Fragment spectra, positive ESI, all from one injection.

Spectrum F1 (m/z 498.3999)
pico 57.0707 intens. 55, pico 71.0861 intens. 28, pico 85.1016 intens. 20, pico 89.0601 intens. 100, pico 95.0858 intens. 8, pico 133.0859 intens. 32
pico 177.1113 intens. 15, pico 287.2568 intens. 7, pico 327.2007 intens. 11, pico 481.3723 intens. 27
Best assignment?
Tentatively CCCCCCCCCCCOCCOCCOCCOCCOCCOCCOCCO or a related isomer (C25H52O8, [M+NH4]+). Collision energy 27.5.
Peaks:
  57.0707: C4H9+
  71.0861: C5H11+
  85.1016: C6H13+
  89.0601: C4H9O2+
  95.0858: C7H11+
  133.0859: C6H13O3+
  327.2007: C14H31O8+
  481.3723: C25H53O8+ (NH3 lost)
Chance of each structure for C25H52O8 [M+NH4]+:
  CCCCCCCCCCOCC(C)OCCOCCOCCOCCOCCOCCO (0.30)
  CCCCCCCCCCCOCCOCCOCCOCCOCCOCCOCCO (0.12)
  other (0.58)

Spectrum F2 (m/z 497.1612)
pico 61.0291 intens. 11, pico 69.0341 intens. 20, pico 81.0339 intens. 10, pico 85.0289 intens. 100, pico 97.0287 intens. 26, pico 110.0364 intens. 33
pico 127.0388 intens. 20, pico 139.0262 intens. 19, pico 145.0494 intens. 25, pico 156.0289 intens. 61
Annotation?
Tentative composition C18H29N2O14+. Collision energy 27.5.
Peaks:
  61.0291: C2H5O2+
  69.0341: C4H5O+
  81.0339: C5H5O+
  85.0289: C4H5O2+
  97.0287: C5H5O2+
  110.0364: C6H6O2+•
  127.0388: C6H7O3+
  139.0262: C6H5NO3+•
  145.0494: C6H9O4+
  156.0289: C6H6NO4+
Chance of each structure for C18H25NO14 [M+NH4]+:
  O=[N+]([O-])c1cc(OC2OC(CO)C(O)C(O)C2O)ccc1OC1OC(CO)C(O)C(O)C1O (0.11)
  O=[N+]([O-])c1ccc(OC2OC(COC3(O)OC(CO)C(O)C(O)C3O)C(O)C(O)C2O)cc1 (0.04)
  other (0.85)

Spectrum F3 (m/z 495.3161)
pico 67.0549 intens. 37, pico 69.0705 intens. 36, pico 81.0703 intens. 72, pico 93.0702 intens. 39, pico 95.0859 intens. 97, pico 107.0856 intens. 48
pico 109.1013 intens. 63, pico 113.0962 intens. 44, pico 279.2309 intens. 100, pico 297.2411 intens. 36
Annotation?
Likely formula C24H46O10 ([M+H]+, ion C24H47O10+). Collision energy 27.5.
Peaks:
  67.0549: C5H7+
  69.0705: C5H9+
  81.0703: C6H9+
  93.0702: C7H9+
  95.0859: C7H11+
  107.0856: C8H11+
  109.1013: C8H13+
  113.0962: C7H13O+

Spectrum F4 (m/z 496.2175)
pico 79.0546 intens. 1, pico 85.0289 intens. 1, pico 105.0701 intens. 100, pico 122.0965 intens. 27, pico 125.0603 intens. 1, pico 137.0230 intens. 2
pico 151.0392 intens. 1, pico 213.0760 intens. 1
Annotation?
Tentative composition C24H34NO10+. Collision energy 27.5.
Peaks:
  105.0701: C8H9+
  122.0965: C8H12N+

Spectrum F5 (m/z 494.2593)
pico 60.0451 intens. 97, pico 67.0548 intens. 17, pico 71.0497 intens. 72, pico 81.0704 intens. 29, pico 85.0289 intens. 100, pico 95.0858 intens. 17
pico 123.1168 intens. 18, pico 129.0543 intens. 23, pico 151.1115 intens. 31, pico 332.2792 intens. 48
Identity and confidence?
Tentative composition C22H40NO11+. Collision energy 27.5.
Peaks:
  67.0548: C5H7+
  71.0497: C4H7O+
  81.0704: C6H9+
  85.0289: C4H5O2+
  95.0858: C7H11+
  123.1168: C9H15+
  129.0543: C6H9O3+
  151.1115: C10H15O+
  332.2792: C18H38NO4+

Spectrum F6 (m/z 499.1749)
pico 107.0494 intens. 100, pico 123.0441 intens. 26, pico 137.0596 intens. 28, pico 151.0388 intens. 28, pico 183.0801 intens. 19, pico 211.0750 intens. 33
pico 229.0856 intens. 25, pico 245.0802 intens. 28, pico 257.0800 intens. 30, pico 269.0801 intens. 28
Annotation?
Tentative composition C30H27O7+. Collision energy 27.5.
Peaks:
  107.0494: C7H7O+
  123.0441: C7H7O2+
  137.0596: C8H9O2+
  151.0388: C8H7O3+
  183.0801: C13H11O+
  211.0750: C14H11O2+
  229.0856: C14H13O3+
  245.0802: C14H13O4+
  257.0800: C15H13O4+
  269.0801: C16H13O4+

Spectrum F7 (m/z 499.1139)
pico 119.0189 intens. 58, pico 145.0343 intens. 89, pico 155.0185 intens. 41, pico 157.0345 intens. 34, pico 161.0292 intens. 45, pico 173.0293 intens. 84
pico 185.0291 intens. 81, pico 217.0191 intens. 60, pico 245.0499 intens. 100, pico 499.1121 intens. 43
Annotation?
Candidate ion formulas, none certain: C22H24N2NaO8S+ (score 0.25, explains 94%). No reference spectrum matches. Collision energy 27.5.

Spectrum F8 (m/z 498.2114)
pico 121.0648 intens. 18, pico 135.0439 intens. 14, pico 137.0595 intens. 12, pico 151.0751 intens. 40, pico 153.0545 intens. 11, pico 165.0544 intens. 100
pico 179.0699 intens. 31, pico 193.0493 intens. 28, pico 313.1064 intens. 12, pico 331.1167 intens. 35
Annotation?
Tentative composition C27H32NO8+. Collision energy 27.5.
Peaks:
  121.0648: C8H9O+
  135.0439: C8H7O2+
  137.0595: C8H9O2+
  151.0751: C9H11O2+
  153.0545: C8H9O3+
  165.0544: C9H9O3+
  179.0699: C10H11O3+
  193.0493: C10H9O4+
  313.1064: C18H17O5+
  331.1167: C18H19O6+

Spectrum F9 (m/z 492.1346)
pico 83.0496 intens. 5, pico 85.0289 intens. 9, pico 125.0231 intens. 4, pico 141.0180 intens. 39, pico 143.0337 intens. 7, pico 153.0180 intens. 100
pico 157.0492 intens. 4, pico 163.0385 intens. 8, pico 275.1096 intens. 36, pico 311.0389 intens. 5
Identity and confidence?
Tentative composition C19H26NO14+. Collision energy 27.5.
Peaks:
  83.0496: C5H7O+
  85.0289: C4H5O2+
  125.0231: C6H5O3+
  141.0180: C6H5O4+
  143.0337: C6H7O4+
  153.0180: C7H5O4+
  157.0492: C7H9O4+
  163.0385: C9H7O3+
  311.0389: C13H11O9+

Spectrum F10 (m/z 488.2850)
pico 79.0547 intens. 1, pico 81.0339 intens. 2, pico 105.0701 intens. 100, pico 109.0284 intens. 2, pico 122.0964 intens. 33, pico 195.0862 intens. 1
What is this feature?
Small ions: 122.0964 C8H12N+, 105.0701 C8H9+. Candidate ion formulas, none certain: C24H42NO9+ (score 0.86, explains 100%). If right, neutral C24H38O9, [M+NH4]+. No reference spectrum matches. Collision energy 27.5.

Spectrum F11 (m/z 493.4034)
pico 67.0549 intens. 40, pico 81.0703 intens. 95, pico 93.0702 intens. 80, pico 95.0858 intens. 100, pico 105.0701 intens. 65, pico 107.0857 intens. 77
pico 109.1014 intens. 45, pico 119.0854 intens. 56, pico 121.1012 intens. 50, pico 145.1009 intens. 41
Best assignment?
Likely formula C34H52O2 ([M+H]+, ion C34H53O2+). Collision energy 27.5.
Peaks:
  67.0549: C5H7+
  81.0703: C6H9+
  93.0702: C7H9+
  95.0858: C7H11+
  105.0701: C8H9+
  107.0857: C8H11+
  109.1014: C8H13+
  119.0854: C9H11+
  121.1012: C9H13+
  145.1009: C11H13+

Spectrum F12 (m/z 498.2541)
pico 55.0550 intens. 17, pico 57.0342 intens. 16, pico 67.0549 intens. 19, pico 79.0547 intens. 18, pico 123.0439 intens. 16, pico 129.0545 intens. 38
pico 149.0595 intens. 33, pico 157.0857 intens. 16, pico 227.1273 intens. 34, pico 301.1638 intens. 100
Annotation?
Likely formula C21H36O12 ([M+NH4]+, ion C21H40NO12+). Collision energy 27.5.
Peaks:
  55.0550: C4H7+
  57.0342: C3H5O+
  67.0549: C5H7+
  79.0547: C6H7+
  123.0439: C7H7O2+
  129.0545: C6H9O3+
  149.0595: C9H9O2+
  157.0857: C8H13O3+
  227.1273: C12H19O4+
  301.1638: C15H25O6+

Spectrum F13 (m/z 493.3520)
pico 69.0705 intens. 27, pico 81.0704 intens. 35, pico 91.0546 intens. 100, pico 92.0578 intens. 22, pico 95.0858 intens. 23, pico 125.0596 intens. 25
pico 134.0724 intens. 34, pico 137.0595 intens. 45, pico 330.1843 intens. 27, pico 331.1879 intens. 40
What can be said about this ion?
Tentative composition C29H49O6+. Collision energy 27.5.
Peaks:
  69.0705: C5H9+
  81.0704: C6H9+
  91.0546: C7H7+
  95.0858: C7H11+
  125.0596: C7H9O2+
  134.0724: C9H10O+•
  137.0595: C8H9O2+

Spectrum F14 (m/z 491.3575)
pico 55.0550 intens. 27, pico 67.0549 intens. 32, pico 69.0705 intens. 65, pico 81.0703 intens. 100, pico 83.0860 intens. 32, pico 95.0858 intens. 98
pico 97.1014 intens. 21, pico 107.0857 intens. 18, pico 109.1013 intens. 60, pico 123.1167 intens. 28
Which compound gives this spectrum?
Candidate ion formulas, none certain: C26H51O8+ (score 0.83, explains 100%). If right, neutral C26H50O8, [M+H]+. If C26H51O8+: fragment formulas: 123.1167 C9H15+, 109.1013 C8H13+, 107.0857 C8H11+, 97.1014 C7H13+, 95.0858 C7H11+, 83.0860 C6H11+, 81.0703 C6H9+, 69.0705 C5H9+, 67.0549 C5H7+, 55.0550 C4H7+. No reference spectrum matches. Collision energy 27.5.

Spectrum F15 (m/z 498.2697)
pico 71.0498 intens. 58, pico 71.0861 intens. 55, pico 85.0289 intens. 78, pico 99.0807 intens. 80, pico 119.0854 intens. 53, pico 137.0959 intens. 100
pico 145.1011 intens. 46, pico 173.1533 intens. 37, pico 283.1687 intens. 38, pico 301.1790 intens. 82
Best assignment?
Tentative composition C25H40NO9+. Collision energy 27.5.
Peaks:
  71.0498: C4H7O+
  71.0861: C5H11+
  85.0289: C4H5O2+
  99.0807: C6H11O+
  119.0854: C9H11+
  137.0959: C9H13O+
  145.1011: C11H13+
  173.1533: C10H21O2+
  301.1790: C19H25O3+

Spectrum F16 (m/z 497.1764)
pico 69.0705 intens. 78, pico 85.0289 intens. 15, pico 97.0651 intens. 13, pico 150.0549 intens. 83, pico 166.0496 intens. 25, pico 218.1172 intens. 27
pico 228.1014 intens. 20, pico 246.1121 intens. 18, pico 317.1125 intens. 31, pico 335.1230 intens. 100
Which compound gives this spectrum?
Tentative composition C22H29N2O11+. Collision energy 27.5.
Peaks:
  69.0705: C5H9+
  85.0289: C4H5O2+
  97.0651: C6H9O+
  150.0549: C8H8NO2+
  166.0496: C8H8NO3+
  218.1172: C13H16NO2+
  228.1014: C14H14NO2+
  246.1121: C14H16NO3+
  317.1125: C16H17N2O5+
  335.1230: C16H19N2O6+

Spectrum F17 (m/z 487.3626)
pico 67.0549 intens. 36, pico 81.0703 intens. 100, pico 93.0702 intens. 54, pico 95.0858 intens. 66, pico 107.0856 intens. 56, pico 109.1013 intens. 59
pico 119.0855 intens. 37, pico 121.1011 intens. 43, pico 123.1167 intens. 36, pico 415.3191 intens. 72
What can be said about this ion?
Candidate ion formulas, none certain: C27H51O7+ (score 0.79, explains 89%). If right, neutral C27H50O7, [M+H]+. If C27H51O7+: peaks explained: 123.1167 C9H15+, 121.1011 C9H13+, 119.0855 C9H11+, 109.1013 C8H13+, 107.0856 C8H11+, 95.0858 C7H11+, 93.0702 C7H9+, 81.0703 C6H9+, 67.0549 C5H7+. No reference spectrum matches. Collision energy 27.5.

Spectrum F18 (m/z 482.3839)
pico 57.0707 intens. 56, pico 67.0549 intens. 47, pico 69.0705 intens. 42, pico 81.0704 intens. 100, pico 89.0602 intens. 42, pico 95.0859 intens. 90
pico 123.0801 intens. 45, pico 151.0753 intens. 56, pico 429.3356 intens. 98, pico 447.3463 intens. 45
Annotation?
Mass differences fit H2O + NH3 to 447.3463. Small ions: 95.0859 C7H11+, 89.0602 C4H9O2+, 81.0704 C6H9+, 69.0705 C5H9+, 67.0549 C5H7+, 57.0707 C4H9+. Commonly read as 89.0602 (polyethylene glycol unit), though other structures fit. No formula scored well. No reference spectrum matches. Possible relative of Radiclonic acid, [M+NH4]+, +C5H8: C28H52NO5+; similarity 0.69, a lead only. Collision energy 27.5.

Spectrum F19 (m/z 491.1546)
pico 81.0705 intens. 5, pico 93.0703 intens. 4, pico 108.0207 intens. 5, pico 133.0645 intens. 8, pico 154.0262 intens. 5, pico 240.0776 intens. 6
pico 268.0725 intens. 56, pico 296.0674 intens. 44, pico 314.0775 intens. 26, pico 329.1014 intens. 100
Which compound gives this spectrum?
Tentatively 4',5,6-Trimethylscutellarein 7-glucoside, COc1ccc(-c2cc(=O)c3c(OC)c(OC)c(OC4OC(CO)C(O)C(O)C4O)cc3o2)cc1 or a related isomer (C24H26O11, [M+H]+). Collision energy 27.5.
Peaks:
  81.0705: C6H9+
  93.0703: C7H9+
  133.0645: C9H9O+
  268.0725: C16H12O4+•
  296.0674: C17H12O5+•
  314.0775: C17H14O6+•
  329.1014: C18H17O6+

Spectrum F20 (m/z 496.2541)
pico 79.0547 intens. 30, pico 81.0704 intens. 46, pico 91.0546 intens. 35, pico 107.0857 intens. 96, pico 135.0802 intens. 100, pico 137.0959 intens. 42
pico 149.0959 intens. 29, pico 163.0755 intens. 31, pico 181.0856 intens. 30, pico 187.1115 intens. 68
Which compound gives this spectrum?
Tentative composition C25H38NO9+. Collision energy 27.5.
Peaks:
  79.0547: C6H7+
  81.0704: C6H9+
  91.0546: C7H7+
  107.0857: C8H11+
  135.0802: C9H11O+
  137.0959: C9H13O+
  149.0959: C10H13O+
  163.0755: C10H11O2+
  181.0856: C10H13O3+
  187.1115: C13H15O+

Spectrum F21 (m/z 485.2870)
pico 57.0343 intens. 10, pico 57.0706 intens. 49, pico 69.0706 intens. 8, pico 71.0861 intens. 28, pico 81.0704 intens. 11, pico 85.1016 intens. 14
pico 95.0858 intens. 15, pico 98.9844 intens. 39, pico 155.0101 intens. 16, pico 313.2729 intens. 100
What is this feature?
Tentatively the lipid LPG 16:0 (C22H45O9P, [M+H]+). Collision energy 27.5.
Peaks:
  57.0343: C3H5O+
  57.0706: C4H9+
  69.0706: C5H9+
  71.0861: C5H11+
  81.0704: C6H9+
  85.1016: C6H13+
  95.0858: C7H11+
  98.9844: H4O4P+
  155.0101: C3H8O5P+
  313.2729: C19H37O3+

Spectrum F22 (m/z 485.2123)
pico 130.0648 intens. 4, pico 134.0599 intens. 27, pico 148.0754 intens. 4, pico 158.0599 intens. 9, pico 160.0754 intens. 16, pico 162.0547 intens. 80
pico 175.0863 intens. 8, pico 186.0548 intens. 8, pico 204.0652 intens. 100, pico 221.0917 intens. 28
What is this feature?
Candidate ion formulas, none certain: C22H33N2O10+ (score 0.47, explains 93%). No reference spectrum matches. Collision energy 27.5.

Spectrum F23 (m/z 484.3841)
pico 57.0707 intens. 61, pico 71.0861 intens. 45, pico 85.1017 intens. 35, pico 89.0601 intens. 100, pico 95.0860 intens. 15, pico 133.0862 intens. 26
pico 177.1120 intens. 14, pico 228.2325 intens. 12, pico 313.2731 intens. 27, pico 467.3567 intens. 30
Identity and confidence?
Tentatively CCCCCCCCCCOCCOCCOCCOCCOCCOCCOCCO or a related isomer (C24H50O8, [M+NH4]+). Collision energy 27.5.
Peaks:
  57.0707: C4H9+
  71.0861: C5H11+
  85.1017: C6H13+
  89.0601: C4H9O2+
  95.0860: C7H11+
  133.0862: C6H13O3+
  177.1120: C8H17O4+
  228.2325: C14H30NO+
  467.3567: C24H51O8+ (NH3 lost)
Chance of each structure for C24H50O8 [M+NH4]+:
  CCCCCCCCCCOCCOCCOCCOCCOCCOCCOCCO (0.63)
  other (0.37)

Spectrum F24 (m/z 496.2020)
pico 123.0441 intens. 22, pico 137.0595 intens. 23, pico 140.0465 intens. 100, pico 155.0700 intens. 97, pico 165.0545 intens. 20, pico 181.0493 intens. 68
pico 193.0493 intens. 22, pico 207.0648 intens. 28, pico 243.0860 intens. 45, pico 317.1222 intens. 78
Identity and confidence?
Likely formula C20H30O13 ([M+NH4]+, ion C20H34NO13+). Collision energy 27.5.
Peaks:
  123.0441: C7H7O2+
  137.0595: C8H9O2+
  140.0465: C7H8O3+•
  155.0700: C8H11O3+
  165.0545: C9H9O3+
  181.0493: C9H9O4+
  193.0493: C10H9O4+
  207.0648: C11H11O4+
  243.0860: C11H15O6+
  317.1222: C14H21O8+
Chance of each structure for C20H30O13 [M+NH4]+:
  COc1cc(OC)cc(OC2OC(COC3OC(CO)C(O)C(O)C3O)C(O)C(O)C2O)c1 (0.19)
  COC(=O)CC1C(C(=O)OC)=COC(OC2OC(CO)C(O)C(O)C2O)C1C(C)OC(C)=O (0.03)
  other (0.78)

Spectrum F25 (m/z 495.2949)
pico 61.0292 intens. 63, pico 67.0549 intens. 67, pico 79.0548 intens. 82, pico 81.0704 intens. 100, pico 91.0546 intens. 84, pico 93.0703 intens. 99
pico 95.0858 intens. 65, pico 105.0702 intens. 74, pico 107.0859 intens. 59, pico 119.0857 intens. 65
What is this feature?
Tentative composition C27H43O8+. Collision energy 27.5.
Peaks:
  61.0292: C2H5O2+
  67.0549: C5H7+
  79.0548: C6H7+
  81.0704: C6H9+
  91.0546: C7H7+
  93.0703: C7H9+
  95.0858: C7H11+
  105.0702: C8H9+
  107.0859: C8H11+
  119.0857: C9H11+

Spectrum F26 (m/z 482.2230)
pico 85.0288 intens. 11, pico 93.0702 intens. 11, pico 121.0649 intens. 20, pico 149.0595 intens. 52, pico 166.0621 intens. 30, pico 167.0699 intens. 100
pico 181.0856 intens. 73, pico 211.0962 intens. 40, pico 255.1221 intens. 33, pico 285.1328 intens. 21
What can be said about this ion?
Small ions: 121.0649 C8H9O+, 93.0702 C7H9+, 85.0288 C4H5O2+. No formula scored well. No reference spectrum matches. Collision energy 27.5.

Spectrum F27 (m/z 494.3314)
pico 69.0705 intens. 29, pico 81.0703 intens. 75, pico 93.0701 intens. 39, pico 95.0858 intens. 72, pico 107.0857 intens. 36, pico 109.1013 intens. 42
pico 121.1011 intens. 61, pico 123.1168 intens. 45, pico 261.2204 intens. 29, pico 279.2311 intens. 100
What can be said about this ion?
Likely formula C24H44O9 ([M+NH4]+, ion C24H48NO9+). Collision energy 27.5.
Peaks:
  69.0705: C5H9+
  81.0703: C6H9+
  93.0701: C7H9+
  95.0858: C7H11+
  107.0857: C8H11+
  109.1013: C8H13+
  121.1011: C9H13+
  123.1168: C9H15+
  261.2204: C18H29O+

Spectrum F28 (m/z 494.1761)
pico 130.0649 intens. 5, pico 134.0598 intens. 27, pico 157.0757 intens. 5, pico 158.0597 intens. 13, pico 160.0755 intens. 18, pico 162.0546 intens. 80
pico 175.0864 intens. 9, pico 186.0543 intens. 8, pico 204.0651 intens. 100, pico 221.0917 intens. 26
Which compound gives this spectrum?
Small ions: 157.0757 C10H9N2+, 130.0649 C9H8N+. Candidate ion formulas, none certain: C22H28N3O10+ (score 0.24, explains 100%). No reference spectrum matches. Collision energy 27.5.

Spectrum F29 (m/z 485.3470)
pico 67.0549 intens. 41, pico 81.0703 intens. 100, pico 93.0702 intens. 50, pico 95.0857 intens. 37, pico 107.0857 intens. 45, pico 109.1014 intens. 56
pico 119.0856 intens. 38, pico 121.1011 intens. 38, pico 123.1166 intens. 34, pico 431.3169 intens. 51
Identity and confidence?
Mass differences fit 3 H2O to 431.3169. Candidate ion formulas, none certain: C27H49O7+ (score 0.85, explains 96%). If right, neutral C27H48O7, [M+H]+. If C27H49O7+: peaks explained: 431.3169 C27H43O4+, 123.1166 C9H15+, 121.1011 C9H13+, 119.0856 C9H11+, 109.1014 C8H13+, 107.0857 C8H11+, 95.0857 C7H11+, 93.0702 C7H9+, 81.0703 C6H9+, 67.0549 C5H7+. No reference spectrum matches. Collision energy 27.5.

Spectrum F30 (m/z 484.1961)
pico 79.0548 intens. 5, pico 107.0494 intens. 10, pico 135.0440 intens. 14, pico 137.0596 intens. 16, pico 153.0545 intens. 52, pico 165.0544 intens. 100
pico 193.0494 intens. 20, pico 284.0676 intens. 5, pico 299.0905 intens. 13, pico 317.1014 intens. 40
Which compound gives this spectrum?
Candidate ion formulas, none certain: C26H30NO8+ (score 0.89, explains 98%). If C26H30NO8+: peaks explained: 317.1014 C17H17O6+, 299.0905 C17H15O5+, 193.0494 C10H9O4+, 165.0544 C9H9O3+, 153.0545 C8H9O3+, 137.0596 C8H9O2+, 135.0440 C8H7O2+, 107.0494 C7H7O+, 79.0548 C6H7+. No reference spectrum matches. Collision energy 27.5.

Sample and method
Species named by the depositors: Cercis glabra
MS platform: Q Exactive
Project: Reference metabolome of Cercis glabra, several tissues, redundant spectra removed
